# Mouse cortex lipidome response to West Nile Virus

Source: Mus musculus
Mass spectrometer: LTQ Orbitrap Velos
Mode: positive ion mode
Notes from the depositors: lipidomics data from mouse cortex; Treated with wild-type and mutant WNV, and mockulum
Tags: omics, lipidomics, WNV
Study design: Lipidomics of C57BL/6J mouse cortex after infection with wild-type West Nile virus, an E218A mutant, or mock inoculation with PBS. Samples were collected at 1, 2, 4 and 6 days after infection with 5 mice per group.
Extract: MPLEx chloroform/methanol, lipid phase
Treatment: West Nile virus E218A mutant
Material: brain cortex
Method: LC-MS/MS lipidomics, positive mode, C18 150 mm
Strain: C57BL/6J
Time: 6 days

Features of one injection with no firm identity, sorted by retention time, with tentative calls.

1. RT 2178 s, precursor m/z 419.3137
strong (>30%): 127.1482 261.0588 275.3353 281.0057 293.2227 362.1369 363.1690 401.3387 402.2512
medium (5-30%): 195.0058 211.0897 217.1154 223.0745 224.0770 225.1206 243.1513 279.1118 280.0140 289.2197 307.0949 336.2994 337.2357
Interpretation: Ion formula probably C26H43O4+. Much of the strong signal is not assigned to this ion.

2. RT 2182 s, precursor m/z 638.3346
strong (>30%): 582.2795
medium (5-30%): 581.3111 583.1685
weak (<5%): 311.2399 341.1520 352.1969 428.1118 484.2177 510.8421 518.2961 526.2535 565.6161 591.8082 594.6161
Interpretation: Ion formula probably C33H54NO7P2+. This ion alone may not settle the call.

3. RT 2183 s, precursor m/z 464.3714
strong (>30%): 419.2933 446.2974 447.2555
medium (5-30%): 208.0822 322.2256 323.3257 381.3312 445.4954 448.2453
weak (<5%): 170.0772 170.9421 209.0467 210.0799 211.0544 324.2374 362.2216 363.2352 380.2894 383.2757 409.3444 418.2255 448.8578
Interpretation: Ion formula probably C28H50NO4+. A better scan would help confirm this. Much of the strong signal is not assigned to this ion.

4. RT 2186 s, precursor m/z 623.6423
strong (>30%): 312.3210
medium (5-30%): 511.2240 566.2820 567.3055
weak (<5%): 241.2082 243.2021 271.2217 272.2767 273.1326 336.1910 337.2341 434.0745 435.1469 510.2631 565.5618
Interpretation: Ion formula probably C40H83N2O2+. A better scan would help confirm this. Much of the strong signal is not assigned to this ion.

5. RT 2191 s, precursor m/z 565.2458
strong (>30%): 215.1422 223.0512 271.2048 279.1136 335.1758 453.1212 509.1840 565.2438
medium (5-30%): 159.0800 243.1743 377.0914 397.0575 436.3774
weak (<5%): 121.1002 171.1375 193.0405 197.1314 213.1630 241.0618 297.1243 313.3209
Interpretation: Ion formula probably C29H43O7P2+. Confidence 0.58.
Fragment ions: 565.2438 C29H43O7P2+ (precursor); 509.1840 C25H35O7P2+ (C4H8 lost); 453.1212 C21H27O7P2+ (C8H16 lost); 397.0575 C17H19O7P2+ (C12H24 lost); 377.0914 C15H23O7P2+ (C14H20 lost); 335.1758 C19H28O3P+; 279.1136 C15H20O3P+; 271.2048 C19H27O+; 243.1743 C17H23O+; 241.0618 C11H14O4P+; 223.0512 C11H12O3P+; 215.1422 C15H19O+; 213.1630 C16H21+; 171.1375 C10H19O2+; 159.0800 C11H11O+

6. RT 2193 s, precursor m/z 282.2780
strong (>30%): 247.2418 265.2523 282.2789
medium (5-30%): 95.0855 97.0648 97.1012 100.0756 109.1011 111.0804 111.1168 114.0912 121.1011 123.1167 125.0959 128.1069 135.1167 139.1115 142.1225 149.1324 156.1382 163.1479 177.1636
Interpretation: Tentatively the lipid FA 18:1 amide (C18H35NO, [M+H]+). Confidence 0.51.
Fragment ions: 282.2789 C18H36NO+ (precursor); 265.2523 C18H33O+ (NH3 lost); 247.2418 C18H31+ (H2O + NH3 lost); 156.1382 C9H18NO+ (C9H18 lost); 149.1324 C11H17+ (C7H19NO lost); 142.1225 C8H16NO+ (C10H20 lost); 139.1115 C9H15O+ (C9H21N lost); 135.1167 C10H15+ (C8H21NO lost); 128.1069 C7H14NO+ (C11H22 lost); 125.0959 C8H13O+ (C10H23N lost); 123.1167 C9H15+ (C9H21NO lost); 121.1011 C9H13+ (C9H23NO lost); 114.0912 C6H12NO+ (C12H24 lost); 111.1168 C8H15+ (C10H21NO lost); 111.0804 C7H11O+ (C11H25N lost); 109.1011 C8H13+ (C10H23NO lost); 100.0756 C5H10NO+ (C13H26 lost); 97.1012 C7H13+ (C11H23NO lost); 97.0648 C6H9O+ (C12H27N lost); 95.0855 C7H11+ (C11H25NO lost)

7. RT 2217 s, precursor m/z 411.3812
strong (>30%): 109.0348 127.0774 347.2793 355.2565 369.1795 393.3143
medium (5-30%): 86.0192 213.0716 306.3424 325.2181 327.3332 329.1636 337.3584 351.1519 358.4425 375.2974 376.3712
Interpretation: Ion formula probably C26H51O3+. A better scan would help confirm this. Much of the strong signal is not assigned to this ion.

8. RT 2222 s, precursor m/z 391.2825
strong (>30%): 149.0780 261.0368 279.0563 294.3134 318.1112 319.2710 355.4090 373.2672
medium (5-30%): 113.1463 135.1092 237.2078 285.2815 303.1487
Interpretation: Ion formula probably C24H39O4+. A better scan would help confirm this.

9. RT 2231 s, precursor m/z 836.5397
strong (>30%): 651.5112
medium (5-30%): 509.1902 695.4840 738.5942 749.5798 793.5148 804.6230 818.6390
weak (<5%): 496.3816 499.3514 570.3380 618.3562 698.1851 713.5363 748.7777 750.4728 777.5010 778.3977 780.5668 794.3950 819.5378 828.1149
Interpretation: The ion is C46H79NO10P+. Likely class: Glycerophospholipids. A better scan would help confirm this. Confidence 0.97.
Fragment ions: 651.5112 C39H72O5P+ (C7H7NO5 lost); 509.1902 C25H34O9P+

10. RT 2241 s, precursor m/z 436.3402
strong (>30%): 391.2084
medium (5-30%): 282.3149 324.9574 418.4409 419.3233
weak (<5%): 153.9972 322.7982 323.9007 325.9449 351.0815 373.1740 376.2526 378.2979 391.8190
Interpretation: Ion formula probably C26H46NO4+. A better scan would help confirm this. Much of the strong signal is not assigned to this ion.

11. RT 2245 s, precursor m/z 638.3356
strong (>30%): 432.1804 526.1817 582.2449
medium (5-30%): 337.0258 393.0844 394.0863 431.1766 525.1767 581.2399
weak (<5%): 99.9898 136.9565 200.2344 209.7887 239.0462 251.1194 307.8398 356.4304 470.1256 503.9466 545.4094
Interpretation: Ion formula probably C33H54NO7P2+. This ion alone may not settle the call. Much of the strong signal is not assigned to this ion.

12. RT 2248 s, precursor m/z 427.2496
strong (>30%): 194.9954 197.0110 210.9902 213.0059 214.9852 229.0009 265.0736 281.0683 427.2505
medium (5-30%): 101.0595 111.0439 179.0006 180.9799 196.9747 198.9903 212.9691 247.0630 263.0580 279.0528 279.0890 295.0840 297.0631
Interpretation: Fragments with one fitting formula: 111.0439 C6H7O2+, 101.0595 C5H9O2+.

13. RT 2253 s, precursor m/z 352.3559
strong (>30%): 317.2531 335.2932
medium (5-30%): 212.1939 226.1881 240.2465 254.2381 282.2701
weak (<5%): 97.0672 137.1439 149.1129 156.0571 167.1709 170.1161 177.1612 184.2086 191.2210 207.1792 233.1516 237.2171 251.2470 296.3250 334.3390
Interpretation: Ion formula probably C23H46NO+. A better scan would help confirm this. Much of the strong signal is not assigned to this ion.

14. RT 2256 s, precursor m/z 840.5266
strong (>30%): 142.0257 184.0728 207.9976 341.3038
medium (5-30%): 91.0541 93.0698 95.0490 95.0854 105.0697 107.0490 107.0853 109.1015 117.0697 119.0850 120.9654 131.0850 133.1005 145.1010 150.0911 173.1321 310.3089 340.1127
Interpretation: Fragments with one fitting formula: 173.1321 C13H17+, 150.0911 C9H12NO+, 145.1010 C11H13+, 133.1005 C10H13+, 131.0850 C10H11+, 119.0850 C9H11+, 117.0697 C9H9+, 109.1015 C8H13+, 107.0853 C8H11+, 107.0490 C7H7O+, 105.0697 C8H9+, 95.0854 C7H11+, 95.0490 C6H7O+, 93.0698 C7H9+, 91.0541 C7H7+.

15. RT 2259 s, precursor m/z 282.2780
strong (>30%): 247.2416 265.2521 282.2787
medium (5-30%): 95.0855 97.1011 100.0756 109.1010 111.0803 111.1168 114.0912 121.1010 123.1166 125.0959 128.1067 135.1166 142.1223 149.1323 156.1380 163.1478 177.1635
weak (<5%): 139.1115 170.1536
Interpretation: Tentatively the lipid FA 18:1 amide (C18H35NO, [M+H]+). Confidence 0.53.
Fragment ions: 282.2787 C18H36NO+ (precursor); 265.2521 C18H33O+ (NH3 lost); 247.2416 C18H31+ (H2O + NH3 lost); 170.1536 C10H20NO+ (C8H16 lost); 156.1380 C9H18NO+ (C9H18 lost); 149.1323 C11H17+ (C7H19NO lost); 142.1223 C8H16NO+ (C10H20 lost); 139.1115 C9H15O+ (C9H21N lost); 135.1166 C10H15+ (C8H21NO lost); 128.1067 C7H14NO+ (C11H22 lost); 125.0959 C8H13O+ (C10H23N lost); 123.1166 C9H15+ (C9H21NO lost); 121.1010 C9H13+ (C9H23NO lost); 114.0912 C6H12NO+ (C12H24 lost); 111.1168 C8H15+ (C10H21NO lost); 111.0803 C7H11O+ (C11H25N lost); 109.1010 C8H13+ (C10H23NO lost); 100.0756 C5H10NO+ (C13H26 lost); 97.1011 C7H13+ (C11H23NO lost); 95.0855 C7H11+ (C11H25NO lost)

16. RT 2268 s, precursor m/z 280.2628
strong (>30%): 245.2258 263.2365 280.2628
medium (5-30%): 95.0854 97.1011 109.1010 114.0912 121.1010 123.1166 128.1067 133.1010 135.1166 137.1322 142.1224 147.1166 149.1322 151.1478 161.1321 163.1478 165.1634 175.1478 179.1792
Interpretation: Probably FA 18:2 amide, C18H33NO, as [M+H]+. Confidence 0.70.
Fragment ions: 280.2628 C18H34NO+ (precursor); 263.2365 C18H31O+ (NH3 lost); 245.2258 C18H29+ (H2O + NH3 lost); 179.1792 C13H23+ (C5H11NO lost); 165.1634 C12H21+ (C6H13NO lost); 163.1478 C12H19+ (C6H15NO lost); 151.1478 C11H19+ (C7H15NO lost); 149.1322 C11H17+ (C7H17NO lost); 147.1166 C11H15+ (C7H19NO lost); 142.1224 C8H16NO+ (C10H18 lost); 137.1322 C10H17+ (C8H17NO lost); 135.1166 C10H15+ (C8H19NO lost); 133.1010 C10H13+ (C8H21NO lost); 128.1067 C7H14NO+ (C11H20 lost); 123.1166 C9H15+ (C9H19NO lost); 121.1010 C9H13+ (C9H21NO lost); 114.0912 C6H12NO+ (C12H22 lost); 109.1010 C8H13+ (C10H21NO lost); 97.1011 C7H13+ (C11H21NO lost); 95.0854 C7H11+ (C11H23NO lost)

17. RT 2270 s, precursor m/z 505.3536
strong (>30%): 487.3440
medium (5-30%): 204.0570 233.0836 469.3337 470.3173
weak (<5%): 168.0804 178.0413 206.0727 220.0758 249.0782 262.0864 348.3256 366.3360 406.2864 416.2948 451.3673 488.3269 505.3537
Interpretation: Neutral losses: H2O to 487.3440, 2 H2O to 469.3337. Formula candidates: C30H50ClN2O2+ 0.21.

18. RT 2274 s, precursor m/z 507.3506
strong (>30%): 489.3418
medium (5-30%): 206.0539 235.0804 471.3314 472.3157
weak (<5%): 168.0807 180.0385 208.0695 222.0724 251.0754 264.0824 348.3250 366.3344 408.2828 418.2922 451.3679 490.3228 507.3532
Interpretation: Neutral losses: H2O to 489.3418, 2 H2O to 471.3314. Formula candidates: C25H48N4NaO5+ 0.09.

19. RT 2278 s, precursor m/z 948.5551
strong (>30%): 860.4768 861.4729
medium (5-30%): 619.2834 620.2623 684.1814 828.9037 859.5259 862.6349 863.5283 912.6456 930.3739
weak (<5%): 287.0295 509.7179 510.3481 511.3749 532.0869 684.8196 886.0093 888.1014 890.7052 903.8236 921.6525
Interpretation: Ion formula probably C51H83NO13P+. This ion alone may not settle the call. Confidence 0.65.
Fragment ions: 861.4729 C46H72NO12P+•; 620.2623 C31H43NO10P+

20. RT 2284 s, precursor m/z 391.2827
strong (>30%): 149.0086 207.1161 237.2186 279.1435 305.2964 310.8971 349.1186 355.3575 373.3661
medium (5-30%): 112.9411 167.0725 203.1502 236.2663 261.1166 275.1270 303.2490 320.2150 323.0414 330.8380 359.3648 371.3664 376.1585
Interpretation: Ion formula probably C24H39O4+. A better scan would help confirm this.

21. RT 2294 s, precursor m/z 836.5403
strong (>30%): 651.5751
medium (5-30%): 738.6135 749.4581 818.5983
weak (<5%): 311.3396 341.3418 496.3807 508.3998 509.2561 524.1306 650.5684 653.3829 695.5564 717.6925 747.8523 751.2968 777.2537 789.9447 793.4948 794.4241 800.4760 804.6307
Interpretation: The ion is C46H79NO10P+. A better scan would help confirm this.

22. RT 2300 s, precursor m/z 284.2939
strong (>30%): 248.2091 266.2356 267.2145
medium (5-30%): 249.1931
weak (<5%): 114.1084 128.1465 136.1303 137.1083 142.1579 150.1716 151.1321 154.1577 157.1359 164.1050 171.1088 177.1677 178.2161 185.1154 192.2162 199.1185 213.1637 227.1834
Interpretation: Ion formula probably C18H38NO+. Much of the strong signal is not assigned to this ion.
